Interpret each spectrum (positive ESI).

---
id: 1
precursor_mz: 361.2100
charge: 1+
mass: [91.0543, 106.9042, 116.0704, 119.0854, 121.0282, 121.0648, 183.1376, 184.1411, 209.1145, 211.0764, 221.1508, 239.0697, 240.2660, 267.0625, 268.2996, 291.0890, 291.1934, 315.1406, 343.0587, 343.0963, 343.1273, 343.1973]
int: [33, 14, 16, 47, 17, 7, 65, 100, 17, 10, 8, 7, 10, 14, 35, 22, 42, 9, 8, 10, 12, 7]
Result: By mass alone: 121.0648 C8H9O+, 119.0854 C9H11+, 116.0704 C5H10NO2+, 91.0543 C7H7+. Often a marker: 91.0543 (benzyl or tropylium); isomers are possible. No formula scored well. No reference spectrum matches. It comes off at 8.7 min.

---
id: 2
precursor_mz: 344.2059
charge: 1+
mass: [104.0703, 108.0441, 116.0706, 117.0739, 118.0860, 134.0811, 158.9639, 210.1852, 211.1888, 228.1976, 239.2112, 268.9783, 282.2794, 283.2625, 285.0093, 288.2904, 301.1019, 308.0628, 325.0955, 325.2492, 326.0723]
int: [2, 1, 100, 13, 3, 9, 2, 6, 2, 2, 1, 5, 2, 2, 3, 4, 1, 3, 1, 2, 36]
assignment: [null, null, "C5H10NO2+", null, null, "C5H12NO3+", null, "C13H24NO+", null, null, null, null, null, null, null, null, null, null, null, null, null]
Result: Best ion formula, uncertain: C17H30NO6+. Confidence 0.69. It comes off at 8.0 min.

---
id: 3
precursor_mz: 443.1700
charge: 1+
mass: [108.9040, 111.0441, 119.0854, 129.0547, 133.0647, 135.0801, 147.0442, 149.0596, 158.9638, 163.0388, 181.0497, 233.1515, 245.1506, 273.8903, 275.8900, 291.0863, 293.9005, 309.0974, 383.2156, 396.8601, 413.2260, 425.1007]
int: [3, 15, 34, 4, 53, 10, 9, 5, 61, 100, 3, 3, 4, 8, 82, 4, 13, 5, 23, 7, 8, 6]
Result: By mass alone: 135.0801 C9H11O+, 119.0854 C9H11+, 111.0441 C6H7O2+. No formula scored well. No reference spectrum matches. It comes off at 8.0 min.

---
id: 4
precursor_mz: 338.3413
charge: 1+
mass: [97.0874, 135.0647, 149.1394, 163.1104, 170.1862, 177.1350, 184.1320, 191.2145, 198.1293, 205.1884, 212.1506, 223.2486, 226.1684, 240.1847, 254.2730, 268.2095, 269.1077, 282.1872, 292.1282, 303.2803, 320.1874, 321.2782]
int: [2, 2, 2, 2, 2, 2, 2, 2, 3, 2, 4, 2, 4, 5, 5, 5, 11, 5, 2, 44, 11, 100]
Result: The ion is C22H44NO+. A better scan would help confirm this. Much of the strong signal is not assigned to this ion. It comes off at 9.3 min.

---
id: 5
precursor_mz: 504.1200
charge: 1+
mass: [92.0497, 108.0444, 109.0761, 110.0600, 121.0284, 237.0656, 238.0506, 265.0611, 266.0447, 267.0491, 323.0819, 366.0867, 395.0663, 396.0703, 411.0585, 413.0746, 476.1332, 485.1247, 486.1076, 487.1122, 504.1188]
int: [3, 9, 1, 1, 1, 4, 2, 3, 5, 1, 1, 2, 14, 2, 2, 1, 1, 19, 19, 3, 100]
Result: By mass alone: 110.0600 C6H8NO+, 108.0444 C6H6NO+, 92.0497 C6H6N+. No formula scored well. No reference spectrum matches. It comes off at 8.2 min.

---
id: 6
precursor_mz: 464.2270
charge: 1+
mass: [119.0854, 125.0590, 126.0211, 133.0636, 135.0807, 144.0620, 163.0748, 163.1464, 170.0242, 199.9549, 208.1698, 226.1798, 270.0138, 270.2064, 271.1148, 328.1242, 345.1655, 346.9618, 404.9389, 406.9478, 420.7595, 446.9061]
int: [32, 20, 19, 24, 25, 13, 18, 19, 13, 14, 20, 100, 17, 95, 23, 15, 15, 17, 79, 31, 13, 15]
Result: Best ion formula, uncertain: C24H34NO8+. It comes off at 8.4 min.

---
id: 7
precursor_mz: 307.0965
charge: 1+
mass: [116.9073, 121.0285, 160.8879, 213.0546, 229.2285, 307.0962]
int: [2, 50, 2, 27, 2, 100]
assignment: [null, "C7H5O2+", null, "C13H9O3+ (C6H6O lost)", null, "C19H15O4+ (precursor)"]
Result: Likely formula C19H14O4 ([M+H]+, ion C19H15O4+). Confidence 0.70. It comes off at 8.6 min.
Possible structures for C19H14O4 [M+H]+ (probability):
Cc1ccc2occ(C=CC(=O)c3ccccc3O)c(=O)c2c1, p=0.35
something else, p=0.65

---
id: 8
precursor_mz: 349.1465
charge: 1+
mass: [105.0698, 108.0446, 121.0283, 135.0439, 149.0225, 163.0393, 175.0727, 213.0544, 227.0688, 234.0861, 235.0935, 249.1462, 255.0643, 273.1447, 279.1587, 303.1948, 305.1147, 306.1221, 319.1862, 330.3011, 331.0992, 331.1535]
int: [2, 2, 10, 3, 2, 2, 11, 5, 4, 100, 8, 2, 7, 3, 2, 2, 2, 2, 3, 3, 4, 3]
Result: Ranked ion formulas (unconfirmed): C13H26NaO9+ (54% of fragment height). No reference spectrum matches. It comes off at 8.1 min.

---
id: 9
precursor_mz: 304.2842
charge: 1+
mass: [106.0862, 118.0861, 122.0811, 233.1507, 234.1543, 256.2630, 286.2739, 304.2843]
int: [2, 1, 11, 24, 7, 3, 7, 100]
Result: The ion is C17H38NO3+. A better scan would help confirm this. It comes off at 8.4 min.

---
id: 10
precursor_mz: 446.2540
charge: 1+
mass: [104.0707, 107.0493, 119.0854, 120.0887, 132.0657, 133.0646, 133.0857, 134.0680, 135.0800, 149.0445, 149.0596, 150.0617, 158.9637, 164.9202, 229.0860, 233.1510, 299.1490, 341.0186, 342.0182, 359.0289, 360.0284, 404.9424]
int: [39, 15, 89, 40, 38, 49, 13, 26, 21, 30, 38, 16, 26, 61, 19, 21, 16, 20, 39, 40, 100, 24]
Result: By mass alone: 149.0445 C5H9O5+, 133.0857 C6H13O3+, 132.0657 C5H10NO3+, 119.0854 C9H11+, 107.0493 C7H7O+, 104.0707 C4H10NO2+. No formula scored well. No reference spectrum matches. It comes off at 8.3 min.

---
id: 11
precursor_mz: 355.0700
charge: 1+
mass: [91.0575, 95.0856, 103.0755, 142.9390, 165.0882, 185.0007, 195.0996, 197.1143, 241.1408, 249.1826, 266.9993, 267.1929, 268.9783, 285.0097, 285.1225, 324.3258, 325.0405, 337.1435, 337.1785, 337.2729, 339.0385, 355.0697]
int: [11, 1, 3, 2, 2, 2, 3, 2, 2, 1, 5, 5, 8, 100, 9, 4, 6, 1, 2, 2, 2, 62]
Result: Likely siloxane background ion. Confidence 0.95. It comes off at 8.1 min.

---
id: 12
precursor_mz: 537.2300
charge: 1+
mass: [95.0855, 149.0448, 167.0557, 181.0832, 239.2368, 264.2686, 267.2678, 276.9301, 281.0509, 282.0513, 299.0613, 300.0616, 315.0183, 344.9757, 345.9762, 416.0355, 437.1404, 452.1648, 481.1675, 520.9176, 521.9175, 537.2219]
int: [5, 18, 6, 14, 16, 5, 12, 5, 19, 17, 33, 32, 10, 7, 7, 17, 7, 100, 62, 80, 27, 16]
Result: Precursor loses C4H8 to 481.1675. By mass alone: 95.0855 C7H11+. No formula scored well. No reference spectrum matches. It comes off at 8.9 min.

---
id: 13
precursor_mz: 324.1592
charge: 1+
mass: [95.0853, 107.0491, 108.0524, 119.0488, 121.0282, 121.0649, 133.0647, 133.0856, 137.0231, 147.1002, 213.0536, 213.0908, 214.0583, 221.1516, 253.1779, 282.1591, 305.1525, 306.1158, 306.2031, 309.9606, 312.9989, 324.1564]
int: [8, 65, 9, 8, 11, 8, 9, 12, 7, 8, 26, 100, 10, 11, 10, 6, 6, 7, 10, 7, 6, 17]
assignment: ["C7H11+", "C7H7O+", null, "C8H7O+", "C7H5O2+", "C8H9O+", "C9H9O+", null, "C7H5O3+", null, "C13H9O3+", "C14H13O2+", null, null, null, null, null, null, null, null, null, "C20H22NO3+ (precursor)"]
Result: Likely formula C20H18O3 ([M+NH4]+, ion C20H22NO3+). Confidence 0.82. It comes off at 8.6 min.

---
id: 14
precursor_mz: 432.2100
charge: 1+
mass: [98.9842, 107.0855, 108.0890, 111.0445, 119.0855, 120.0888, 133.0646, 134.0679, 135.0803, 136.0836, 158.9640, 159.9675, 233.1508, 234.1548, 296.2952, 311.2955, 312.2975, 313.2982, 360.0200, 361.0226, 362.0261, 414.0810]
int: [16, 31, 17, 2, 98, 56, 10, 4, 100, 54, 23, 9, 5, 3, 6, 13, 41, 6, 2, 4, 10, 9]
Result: By mass alone: 135.0803 C9H11O+, 119.0855 C9H11+, 107.0855 C8H11+. Ranked ion formulas (unconfirmed): C20H31N3NaO6+ (59% of fragment height). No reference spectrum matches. It comes off at 8.0 min.

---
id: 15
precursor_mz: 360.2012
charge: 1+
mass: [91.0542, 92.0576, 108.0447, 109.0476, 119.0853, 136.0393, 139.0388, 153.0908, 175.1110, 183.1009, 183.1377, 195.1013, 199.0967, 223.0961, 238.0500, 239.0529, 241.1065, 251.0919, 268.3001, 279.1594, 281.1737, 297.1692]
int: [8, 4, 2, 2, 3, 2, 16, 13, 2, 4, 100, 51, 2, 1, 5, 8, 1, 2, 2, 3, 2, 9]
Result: Ranked ion formulas (unconfirmed): C17H30NO7+ (79% of fragment height). Under C17H30NO7+: fragments: 297.1692 C16H25O5+, 195.1013 C11H15O3+, 183.1377 C11H19O2+, 183.1009 C10H15O3+, 153.0908 C9H13O2+, 139.0388 C7H7O3+, 91.0542 C7H7+. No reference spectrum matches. It comes off at 9.2 min.

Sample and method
Sample origin: Homo sapiens
Instrument: LTQ Orbitrap Velos
Preparation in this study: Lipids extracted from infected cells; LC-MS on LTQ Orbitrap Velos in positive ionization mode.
Sample: strain: 2B4; method: lipidomics, positive ionization, LTQ Orbitrap Velos; treatment: mock infection; time: 12 h post-infection; material: cells; dose: MOI 5
Project: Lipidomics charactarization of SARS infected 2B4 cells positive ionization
Keywords: proteomics
